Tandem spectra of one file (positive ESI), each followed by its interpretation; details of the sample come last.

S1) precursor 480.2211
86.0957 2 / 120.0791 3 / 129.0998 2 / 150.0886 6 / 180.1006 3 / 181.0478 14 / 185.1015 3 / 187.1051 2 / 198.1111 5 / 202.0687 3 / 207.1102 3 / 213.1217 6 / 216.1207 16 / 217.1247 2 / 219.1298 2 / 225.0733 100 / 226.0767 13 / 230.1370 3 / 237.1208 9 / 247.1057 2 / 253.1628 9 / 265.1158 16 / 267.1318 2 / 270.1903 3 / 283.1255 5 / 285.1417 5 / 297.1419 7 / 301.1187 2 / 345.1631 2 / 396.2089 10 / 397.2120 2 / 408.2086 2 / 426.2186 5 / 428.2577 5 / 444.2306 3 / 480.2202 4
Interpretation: Formula candidates: C24H34NO9+, score 0.49. Elutes at 188 s.

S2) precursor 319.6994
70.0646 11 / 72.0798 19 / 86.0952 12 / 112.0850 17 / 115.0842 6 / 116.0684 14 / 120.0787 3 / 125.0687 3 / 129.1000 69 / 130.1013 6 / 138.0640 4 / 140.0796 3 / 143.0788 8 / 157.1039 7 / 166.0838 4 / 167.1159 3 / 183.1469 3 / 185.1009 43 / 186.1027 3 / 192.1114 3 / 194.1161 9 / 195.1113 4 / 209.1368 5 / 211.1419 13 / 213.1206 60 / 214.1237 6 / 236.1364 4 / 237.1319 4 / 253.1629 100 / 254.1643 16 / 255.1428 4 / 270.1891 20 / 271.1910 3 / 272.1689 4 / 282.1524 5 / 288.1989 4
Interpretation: Fragments with one fitting formula: 86.0952 C5H12N+, 72.0798 C4H10N+, 70.0646 C4H8N+. Elutes at 190 s.

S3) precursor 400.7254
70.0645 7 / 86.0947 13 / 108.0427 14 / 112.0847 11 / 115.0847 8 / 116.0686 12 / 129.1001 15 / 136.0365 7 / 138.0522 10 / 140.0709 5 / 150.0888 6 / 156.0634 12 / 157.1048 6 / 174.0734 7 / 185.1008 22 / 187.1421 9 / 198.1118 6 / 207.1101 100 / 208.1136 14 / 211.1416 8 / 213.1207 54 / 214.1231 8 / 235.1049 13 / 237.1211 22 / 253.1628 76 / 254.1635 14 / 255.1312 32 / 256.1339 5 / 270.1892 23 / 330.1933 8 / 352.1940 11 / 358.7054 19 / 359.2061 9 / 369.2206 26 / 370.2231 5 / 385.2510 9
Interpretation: Fragments with one fitting formula: 116.0686 C5H10NO2+, 115.0847 C5H11N2O+, 86.0947 C5H12N+, 70.0645 C4H8N+. Elutes at 191 s.

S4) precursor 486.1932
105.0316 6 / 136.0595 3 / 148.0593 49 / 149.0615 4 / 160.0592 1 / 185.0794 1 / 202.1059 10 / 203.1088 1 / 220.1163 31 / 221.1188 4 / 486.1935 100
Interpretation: Best ion formula, uncertain: C23H28N5O7+. Elutes at 192 s.
Peak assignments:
  136.0595 = C4H10NO4+
  148.0593 = C5H10NO4+
  486.1935 = C23H28N5O7+ precursor

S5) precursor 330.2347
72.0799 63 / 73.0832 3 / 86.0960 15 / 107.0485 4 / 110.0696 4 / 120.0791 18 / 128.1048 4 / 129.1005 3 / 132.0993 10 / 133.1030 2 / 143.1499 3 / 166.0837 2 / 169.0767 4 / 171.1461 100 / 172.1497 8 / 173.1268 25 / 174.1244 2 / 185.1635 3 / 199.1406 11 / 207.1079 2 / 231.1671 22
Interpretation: Ion formula C16H32N3O4+; adduct and structure open. Elutes at 194 s.
Peak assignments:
  72.0799 = C4H10N+
  86.0960 = C5H12N+
  107.0485 = C7H7O+
  110.0696 = C5H8N3+
  120.0791 = C8H10N+
  173.1268 = C8H17N2O2+
  231.1671 = C11H23N2O3+ (C5H9NO lost)

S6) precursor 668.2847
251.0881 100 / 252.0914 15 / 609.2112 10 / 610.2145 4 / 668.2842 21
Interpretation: Best ion formula, uncertain: C32H46NO14+. Elutes at 194 s.
Structure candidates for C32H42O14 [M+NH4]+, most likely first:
  COc1cc(C=CC(=O)OCCOCCOCCOCCOCCOC(=O)C=Cc2cc(OC)c(O)c(OC)c2)cc(OC)c1O (in silico) 0.20
  other 0.80
Peak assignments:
  251.0881 = C13H15O5+
  609.2112 = C29H37O14+ (C3H9N lost)
  668.2842 = C32H46NO14+ precursor

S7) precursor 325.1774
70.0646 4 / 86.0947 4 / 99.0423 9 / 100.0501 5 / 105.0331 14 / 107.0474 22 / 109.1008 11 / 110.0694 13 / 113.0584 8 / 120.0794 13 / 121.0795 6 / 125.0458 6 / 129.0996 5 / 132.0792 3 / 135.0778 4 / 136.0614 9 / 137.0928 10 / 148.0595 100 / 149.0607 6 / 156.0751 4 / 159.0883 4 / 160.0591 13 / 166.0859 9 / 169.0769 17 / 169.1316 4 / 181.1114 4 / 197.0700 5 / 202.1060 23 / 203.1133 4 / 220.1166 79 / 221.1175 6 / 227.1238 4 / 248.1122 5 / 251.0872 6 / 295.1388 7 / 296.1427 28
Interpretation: Fragments with one fitting formula: 109.1008 C8H13+. Formula candidates: C13H29N2O5S+, score 0.11. Elutes at 196 s.

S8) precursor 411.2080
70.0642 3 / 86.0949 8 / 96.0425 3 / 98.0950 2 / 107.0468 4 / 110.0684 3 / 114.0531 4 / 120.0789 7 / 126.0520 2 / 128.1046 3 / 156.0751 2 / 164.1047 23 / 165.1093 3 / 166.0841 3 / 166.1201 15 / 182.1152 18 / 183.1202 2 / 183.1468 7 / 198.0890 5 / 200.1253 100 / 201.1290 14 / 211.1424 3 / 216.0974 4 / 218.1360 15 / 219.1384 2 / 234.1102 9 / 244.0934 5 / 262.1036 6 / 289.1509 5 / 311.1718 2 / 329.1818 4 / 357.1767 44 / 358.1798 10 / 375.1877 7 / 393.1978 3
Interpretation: Precursor loses 3 H2O to 357.1767. Fragments with one fitting formula: 86.0949 C5H12N+. Elutes at 196 s.

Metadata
Source given for the study: food metagenome
Acquired on: maXis
Method: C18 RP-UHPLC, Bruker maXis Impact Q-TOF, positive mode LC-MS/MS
Material: food and beverage
Extract: ethanol
Title: Global Foodomics dataset 3500
Tags: food
Repository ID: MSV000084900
